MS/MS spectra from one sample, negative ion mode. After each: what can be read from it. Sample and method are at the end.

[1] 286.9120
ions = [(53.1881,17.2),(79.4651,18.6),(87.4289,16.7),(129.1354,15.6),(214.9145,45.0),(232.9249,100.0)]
Likely inorganic or metal-containing ion. A better scan would help confirm this. RT = 14.9 min CE 77.

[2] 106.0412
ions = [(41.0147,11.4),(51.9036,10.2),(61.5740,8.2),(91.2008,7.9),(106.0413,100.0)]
Composition C5H4N3-; not identified further. A better scan would help confirm this. RT = 14.9 min CE 77.

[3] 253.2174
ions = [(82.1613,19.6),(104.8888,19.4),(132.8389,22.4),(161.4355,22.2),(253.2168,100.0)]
Composition C16H29O2-; not identified further. A better scan would help confirm this. RT = 14.9 min CE 77.

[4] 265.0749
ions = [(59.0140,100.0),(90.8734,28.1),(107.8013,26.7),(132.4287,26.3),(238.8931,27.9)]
Ion formula probably C10H17O6S-. Some main peaks are unassigned, so the spectrum may be mixed. RT = 14.9 min CE 77.

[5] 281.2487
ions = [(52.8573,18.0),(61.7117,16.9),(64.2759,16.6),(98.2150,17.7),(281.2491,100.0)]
Composition C18H33O2-; not identified further. A better scan would help confirm this. RT = 14.9 min CE 77.

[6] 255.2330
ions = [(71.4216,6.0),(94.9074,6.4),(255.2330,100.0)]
Composition C16H31O2-; not identified further. A better scan would help confirm this. RT = 14.9 min CE 77.

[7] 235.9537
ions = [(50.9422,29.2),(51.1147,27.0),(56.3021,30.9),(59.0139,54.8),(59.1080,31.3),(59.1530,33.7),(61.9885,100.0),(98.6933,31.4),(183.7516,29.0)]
Likely inorganic or metal-containing ion. A better scan would help confirm this. RT = 14.9 min CE 77.

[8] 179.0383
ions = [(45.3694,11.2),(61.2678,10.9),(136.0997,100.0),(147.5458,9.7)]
Ion formula probably C6H11O4S-. Another ion of the same compound would help confirm this. Some main peaks are unassigned, so the spectrum may be mixed. The spectrum may be mixed. RT = 14.9 min CE 77.

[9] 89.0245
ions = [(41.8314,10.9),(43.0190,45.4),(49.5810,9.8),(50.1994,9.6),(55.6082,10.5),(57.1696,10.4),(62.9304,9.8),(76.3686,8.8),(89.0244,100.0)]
Composition C3H5O3-; not identified further. A better scan would help confirm this. RT = 14.9 min CE 77.

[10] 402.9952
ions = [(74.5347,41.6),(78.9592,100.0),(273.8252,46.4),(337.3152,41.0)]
[M-H]- of C9H14N2O12P2; probably Uridine 5'-diphosphate, O=c1ccn(C2OC(COP(=O)(O)OP(=O)(O)O)C(O)C2O)c(=O)[nH]1 or a near isomer. Some main peaks are unassigned, so the spectrum may be mixed. RT = 14.9 min CE 77.

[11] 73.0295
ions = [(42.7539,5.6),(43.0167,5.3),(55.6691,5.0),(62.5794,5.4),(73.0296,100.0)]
Composition C3H5O2-; not identified further. A better scan would help confirm this. RT = 14.9 min CE 77.

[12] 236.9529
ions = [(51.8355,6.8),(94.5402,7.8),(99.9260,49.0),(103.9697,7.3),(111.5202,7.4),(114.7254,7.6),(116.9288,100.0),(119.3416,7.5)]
Likely inorganic or metal-containing ion. A better scan would help confirm this. RT = 14.9 min CE 77.

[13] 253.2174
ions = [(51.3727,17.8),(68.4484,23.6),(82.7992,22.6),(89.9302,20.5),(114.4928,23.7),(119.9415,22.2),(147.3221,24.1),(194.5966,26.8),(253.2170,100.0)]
Composition C16H29O2-; not identified further. A better scan would help confirm this. Some main peaks are unassigned, so the spectrum may be mixed. RT = 14.9 min CE 77.

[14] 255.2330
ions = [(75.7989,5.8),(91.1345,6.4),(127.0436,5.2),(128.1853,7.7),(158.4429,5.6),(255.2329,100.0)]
Composition C16H31O2-; not identified further. A better scan would help confirm this. RT = 14.9 min CE 77.

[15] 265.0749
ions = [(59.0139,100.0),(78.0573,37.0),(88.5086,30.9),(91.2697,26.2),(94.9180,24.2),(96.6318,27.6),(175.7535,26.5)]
Ion formula probably C10H17O6S-. Some main peaks are unassigned, so the spectrum may be mixed. RT = 14.9 min CE 77.

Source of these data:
Organism: Escherichia coli
Acquired on: Thermo Orbitrap Exploris 240
Sample: treatment: untreated growth control; time: 2 h; material: bacterial cell pellet; strain: clinical isolate; sample source: E coli bacteria medium supernatant; timepoint: 2h
Title: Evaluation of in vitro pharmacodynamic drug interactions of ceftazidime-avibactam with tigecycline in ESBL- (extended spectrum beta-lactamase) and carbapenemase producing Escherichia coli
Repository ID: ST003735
